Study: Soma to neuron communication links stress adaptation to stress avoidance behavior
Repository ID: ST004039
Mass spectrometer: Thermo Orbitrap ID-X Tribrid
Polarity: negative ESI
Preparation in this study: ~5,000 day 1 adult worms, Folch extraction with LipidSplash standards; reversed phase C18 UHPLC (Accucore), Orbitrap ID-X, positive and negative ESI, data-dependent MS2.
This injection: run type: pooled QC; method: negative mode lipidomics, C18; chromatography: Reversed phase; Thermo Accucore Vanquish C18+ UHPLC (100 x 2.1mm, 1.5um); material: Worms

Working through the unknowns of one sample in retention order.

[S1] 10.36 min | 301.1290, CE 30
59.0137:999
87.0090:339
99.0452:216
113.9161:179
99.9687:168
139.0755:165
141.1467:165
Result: Ion formula probably C14H21O7-. The spectrum may be mixed.

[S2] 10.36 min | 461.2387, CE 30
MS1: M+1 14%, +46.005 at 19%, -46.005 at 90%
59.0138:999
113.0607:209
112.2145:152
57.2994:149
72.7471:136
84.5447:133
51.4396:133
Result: Composition C22H37O10-; not identified further.

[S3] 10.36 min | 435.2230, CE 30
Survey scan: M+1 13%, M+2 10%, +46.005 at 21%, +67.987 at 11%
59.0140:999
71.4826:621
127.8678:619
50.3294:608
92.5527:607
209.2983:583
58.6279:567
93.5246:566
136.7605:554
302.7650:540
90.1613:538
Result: Ion formula probably C20H35O10-. This scan alone may not settle the call. Some main peaks are unassigned, so the spectrum may be mixed.

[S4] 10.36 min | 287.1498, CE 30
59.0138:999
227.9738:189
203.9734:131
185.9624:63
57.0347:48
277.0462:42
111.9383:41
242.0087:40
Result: Ion formula probably C14H23O6-. The spectrum may be mixed.

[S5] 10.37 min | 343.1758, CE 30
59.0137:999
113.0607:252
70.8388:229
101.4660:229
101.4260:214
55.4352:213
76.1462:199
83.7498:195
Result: Composition C17H27O7-; not identified further. The spectrum may be mixed.

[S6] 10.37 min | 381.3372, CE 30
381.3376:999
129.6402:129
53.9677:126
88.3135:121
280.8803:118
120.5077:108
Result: Composition C24H45O3-; not identified further. This scan alone may not settle the call. The spectrum may be mixed.

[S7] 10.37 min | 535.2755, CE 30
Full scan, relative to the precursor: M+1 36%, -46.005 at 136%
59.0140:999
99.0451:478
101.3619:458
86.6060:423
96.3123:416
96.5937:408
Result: Composition C25H43O12-; not identified further. This ion alone may not settle the call. Some main peaks are unassigned, so the spectrum may be mixed.

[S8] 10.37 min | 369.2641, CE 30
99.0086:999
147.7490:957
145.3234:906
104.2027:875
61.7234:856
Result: Ion formula probably C21H37O5-. This scan alone may not settle the call. The spectrum may be mixed.

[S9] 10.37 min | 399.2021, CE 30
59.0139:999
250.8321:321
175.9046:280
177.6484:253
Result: Ion formula probably C20H31O8-. The spectrum may be mixed.

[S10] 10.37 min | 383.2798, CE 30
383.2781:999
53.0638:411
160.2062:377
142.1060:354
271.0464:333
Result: Ion formula probably C22H39O5-. This scan alone may not settle the call. Some main peaks are unassigned, so the spectrum may be mixed. The spectrum may be mixed.

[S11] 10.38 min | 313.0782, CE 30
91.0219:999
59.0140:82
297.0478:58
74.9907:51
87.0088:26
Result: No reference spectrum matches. Ranked ion formulas (unconfirmed): C11H21O6S2- (93% of fragment height). Top candidate: [M-H]- of C11H22O6S2. The spectrum may be mixed.

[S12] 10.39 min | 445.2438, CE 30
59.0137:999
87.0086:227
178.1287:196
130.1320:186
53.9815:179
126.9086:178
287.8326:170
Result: Ion formula probably C22H37O9-. This scan alone may not settle the call. The spectrum may be mixed.

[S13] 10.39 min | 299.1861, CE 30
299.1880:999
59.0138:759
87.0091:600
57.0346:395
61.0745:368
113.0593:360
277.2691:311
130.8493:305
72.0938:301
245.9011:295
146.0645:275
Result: Ion formula probably C16H27O5-. This scan alone may not settle the call. The spectrum may be mixed.

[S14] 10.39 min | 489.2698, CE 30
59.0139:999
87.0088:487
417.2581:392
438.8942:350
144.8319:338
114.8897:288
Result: Ion formula probably C24H41O10-. This ion alone may not settle the call. The spectrum may be mixed.

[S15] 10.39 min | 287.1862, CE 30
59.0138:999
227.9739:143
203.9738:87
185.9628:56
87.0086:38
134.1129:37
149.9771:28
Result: Ion formula probably C15H27O5-. This ion alone may not settle the call. The spectrum may be mixed.
